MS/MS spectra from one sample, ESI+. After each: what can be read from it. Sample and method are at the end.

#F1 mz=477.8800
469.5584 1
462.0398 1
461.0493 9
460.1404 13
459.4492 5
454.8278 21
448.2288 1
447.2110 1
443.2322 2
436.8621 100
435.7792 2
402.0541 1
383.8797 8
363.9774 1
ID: Likely inorganic or metal-containing ion. A better scan would help confirm this. Elutes at 6.2 min.

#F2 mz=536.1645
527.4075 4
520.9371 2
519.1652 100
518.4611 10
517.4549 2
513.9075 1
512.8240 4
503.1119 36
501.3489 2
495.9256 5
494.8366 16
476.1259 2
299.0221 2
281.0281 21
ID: Likely siloxane background ion. A better scan would help confirm this. Elutes at 7.2 min.

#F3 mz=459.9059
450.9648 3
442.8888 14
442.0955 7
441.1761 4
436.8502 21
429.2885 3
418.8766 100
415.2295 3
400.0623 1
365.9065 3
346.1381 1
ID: Likely inorganic or metal-containing ion. A better scan would help confirm this. Elutes at 6.4 min.

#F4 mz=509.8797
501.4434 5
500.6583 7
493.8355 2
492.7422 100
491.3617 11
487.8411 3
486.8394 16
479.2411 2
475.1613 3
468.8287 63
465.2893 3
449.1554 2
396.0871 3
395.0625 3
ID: Likely inorganic or metal-containing ion. A better scan would help confirm this. Elutes at 6.4 min.

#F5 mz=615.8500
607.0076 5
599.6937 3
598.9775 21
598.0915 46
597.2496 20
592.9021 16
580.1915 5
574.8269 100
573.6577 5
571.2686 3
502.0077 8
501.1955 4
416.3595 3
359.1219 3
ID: Likely inorganic or metal-containing ion. A better scan would help confirm this. Elutes at 6.5 min.

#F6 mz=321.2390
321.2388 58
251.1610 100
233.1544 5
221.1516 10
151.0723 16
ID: Ion formula probably C18H34NaO3+. Elutes at 6.9 min.
Fragment ions: 151.0723 C7H12NaO2+ (loss of C11H22O); 221.1516 C12H22NaO2+ (loss of C6H12O); 251.1610 C13H24NaO3+ (loss of C5H10); 321.2388 C18H34NaO3+ precursor

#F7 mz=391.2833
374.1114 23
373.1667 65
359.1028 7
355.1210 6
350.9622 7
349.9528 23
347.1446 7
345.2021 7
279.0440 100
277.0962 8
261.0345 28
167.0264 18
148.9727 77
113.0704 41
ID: Ion formula probably C24H39O4+. A better scan would help confirm this. Some main peaks are unassigned, so the spectrum may be mixed. Elutes at 6.9 min.

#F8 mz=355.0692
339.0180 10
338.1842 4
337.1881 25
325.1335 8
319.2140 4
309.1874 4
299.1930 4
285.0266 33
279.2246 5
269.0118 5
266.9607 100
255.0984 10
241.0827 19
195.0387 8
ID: Likely siloxane background ion. A better scan would help confirm this. Elutes at 6.5 min.

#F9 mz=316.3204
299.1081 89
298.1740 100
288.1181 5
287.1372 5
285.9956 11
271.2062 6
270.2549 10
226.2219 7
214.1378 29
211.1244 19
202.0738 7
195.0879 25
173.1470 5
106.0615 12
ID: Ion formula probably C19H42NO2+. Some main peaks are unassigned, so the spectrum may be mixed. Elutes at 7.1 min.

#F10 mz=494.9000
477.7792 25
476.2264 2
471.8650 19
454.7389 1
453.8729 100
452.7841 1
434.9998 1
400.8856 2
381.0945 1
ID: Likely inorganic or metal-containing ion. A better scan would help confirm this. Elutes at 6.3 min.

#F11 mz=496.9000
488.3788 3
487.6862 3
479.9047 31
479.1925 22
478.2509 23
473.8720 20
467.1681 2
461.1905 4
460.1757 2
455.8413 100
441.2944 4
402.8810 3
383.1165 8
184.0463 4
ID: Likely inorganic or metal-containing ion. A better scan would help confirm this. Elutes at 6.7 min.

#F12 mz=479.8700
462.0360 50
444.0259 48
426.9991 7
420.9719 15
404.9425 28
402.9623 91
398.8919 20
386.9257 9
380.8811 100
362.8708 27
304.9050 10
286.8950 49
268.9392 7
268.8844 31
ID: Likely inorganic or metal-containing ion. Elutes at 6.3 min.

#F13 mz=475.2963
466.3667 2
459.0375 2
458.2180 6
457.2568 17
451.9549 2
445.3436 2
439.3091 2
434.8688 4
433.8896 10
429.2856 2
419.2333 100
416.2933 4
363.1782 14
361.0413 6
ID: Ion formula probably C28H44O4P+. A better scan would help confirm this. Elutes at 7.2 min.
Candidates for C28H43O4P [M+H]+, with the chance of each: CC(C)(C)CC(C)(C)c1ccc(OP(=O)(O)Oc2ccc(C(C)(C)CC(C)(C)C)cc2)cc1 0.15; bis(2,4-ditert-butylphenyl) hydrogen phosphate, CC(C)(C)c1ccc(OP(=O)(O)Oc2ccc(C(C)(C)C)cc2C(C)(C)C)c(C(C)(C)C)c1 0.07; bis(4-octylphenyl) hydrogen phosphate, CCCCCCCCc1ccc(OP(=O)(O)Oc2ccc(CCCCCCCC)cc2)cc1 0.03; other 0.75
Fragment ions: 419.2333 C24H36O4P+ (loss of C4H8)

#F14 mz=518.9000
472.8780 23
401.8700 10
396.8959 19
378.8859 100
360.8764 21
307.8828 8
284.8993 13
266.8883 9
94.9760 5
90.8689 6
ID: Likely inorganic or metal-containing ion. Elutes at 6.3 min.

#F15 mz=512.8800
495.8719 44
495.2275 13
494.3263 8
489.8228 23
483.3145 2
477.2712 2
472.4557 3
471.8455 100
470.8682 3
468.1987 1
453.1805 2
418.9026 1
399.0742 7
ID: Likely inorganic or metal-containing ion. Elutes at 6.6 min.

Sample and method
Organism: Homo sapiens
Acquired on: LTQ Orbitrap Velos
Preparation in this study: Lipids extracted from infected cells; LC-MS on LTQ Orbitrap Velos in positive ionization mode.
Treatment: mock infection
Material: cells
Method: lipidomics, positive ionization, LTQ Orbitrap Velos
Dose: MOI 5
Strain: 2B4
Time: 48 h post-infection
Title: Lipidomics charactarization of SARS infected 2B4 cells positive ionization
Keywords: proteomics
